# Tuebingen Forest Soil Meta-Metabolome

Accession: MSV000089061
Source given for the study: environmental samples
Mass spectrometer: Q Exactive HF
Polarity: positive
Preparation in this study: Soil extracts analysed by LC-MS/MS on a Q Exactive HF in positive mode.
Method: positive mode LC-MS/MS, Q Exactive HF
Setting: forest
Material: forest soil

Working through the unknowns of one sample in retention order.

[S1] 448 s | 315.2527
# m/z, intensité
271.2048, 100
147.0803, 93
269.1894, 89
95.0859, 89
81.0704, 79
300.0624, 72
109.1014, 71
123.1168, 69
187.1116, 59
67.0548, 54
Ion C18H35O4+, likely [M+H]+ of C18H34O4; structure open. Estimated probability 0.92.
Annotated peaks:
  67.0548 C5H7+
  81.0704 C6H9+
  95.0859 C7H11+
  109.1014 C8H13+
  123.1168 C9H15+

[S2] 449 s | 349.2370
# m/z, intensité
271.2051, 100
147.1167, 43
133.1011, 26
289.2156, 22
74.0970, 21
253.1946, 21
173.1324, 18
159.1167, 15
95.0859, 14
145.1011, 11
Ion C21H33O4+, likely [M+H]+ of C21H32O4; structure open. Estimated probability 0.85.
Annotated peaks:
  95.0859 C7H11+
  253.1946 C19H25+ (C2H8O4 lost)
  271.2051 C19H27O+ (C2H6O3 lost)
  289.2156 C19H29O2+ (C2H4O2 lost)

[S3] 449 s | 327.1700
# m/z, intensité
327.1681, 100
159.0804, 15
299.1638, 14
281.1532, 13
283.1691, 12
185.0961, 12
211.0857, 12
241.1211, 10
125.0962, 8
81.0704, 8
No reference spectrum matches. Formula: undetermined. Low-mass fragments fit 159.0804 C11H11O+, 125.0962 C8H13O+, 81.0704 C6H9+.

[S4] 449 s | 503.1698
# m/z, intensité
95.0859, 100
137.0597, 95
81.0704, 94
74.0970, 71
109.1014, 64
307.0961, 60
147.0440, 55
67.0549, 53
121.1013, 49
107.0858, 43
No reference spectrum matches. Formula: undetermined. Low-mass fragments fit 109.1014 C8H13+, 107.0858 C8H11+, 95.0859 C7H11+, 81.0704 C6H9+.

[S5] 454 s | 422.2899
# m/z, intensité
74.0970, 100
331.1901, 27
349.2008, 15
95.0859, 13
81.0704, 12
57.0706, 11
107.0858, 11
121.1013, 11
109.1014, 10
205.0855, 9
Best ion formula, uncertain: C24H40NO5+. Estimated probability 0.79.
Annotated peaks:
  57.0706 C4H9+
  81.0704 C6H9+
  95.0859 C7H11+
  107.0858 C8H11+
  109.1014 C8H13+
  205.0855 C12H13O3+
  349.2008 C20H29O5+ (C4H11N lost)

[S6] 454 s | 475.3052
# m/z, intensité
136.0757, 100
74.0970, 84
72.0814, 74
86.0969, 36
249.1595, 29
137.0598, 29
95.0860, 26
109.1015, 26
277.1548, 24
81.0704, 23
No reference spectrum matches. Formula: undetermined. Low-mass fragments fit 137.0598 C8H9O2+, 136.0757 C8H10NO+, 109.1015 C8H13+, 95.0860 C7H11+, 86.0969 C5H12N+, 81.0704 C6H9+. Often a marker: 136.0757 (tyrosine immonium), 86.0969 (leucine or isoleucine immonium); isomers are possible.

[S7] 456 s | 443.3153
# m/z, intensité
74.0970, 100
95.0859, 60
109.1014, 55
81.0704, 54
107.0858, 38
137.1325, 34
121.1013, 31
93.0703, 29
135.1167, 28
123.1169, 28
Ion C28H43O4+, likely [M+H]+ of C28H42O4; structure open. Estimated probability 0.83.
Annotated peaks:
  81.0704 C6H9+
  93.0703 C7H9+
  95.0859 C7H11+
  107.0858 C8H11+
  109.1014 C8H13+
  123.1169 C9H15+
  137.1325 C10H17+

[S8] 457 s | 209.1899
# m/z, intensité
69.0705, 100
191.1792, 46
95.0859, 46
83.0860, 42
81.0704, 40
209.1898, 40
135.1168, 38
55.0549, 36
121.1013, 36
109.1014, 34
Ion C14H25O+, likely [M+H-H2O]+ of C14H26O2; structure open. Likely class: Fatty Acyls. Estimated probability 0.89.
Annotated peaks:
  55.0549 C4H7+
  69.0705 C5H9+
  81.0704 C6H9+
  83.0860 C6H11+
  95.0859 C7H11+
  109.1014 C8H13+
  191.1792 C14H23+ (H2O lost)
  209.1898 C14H25O+ (precursor)
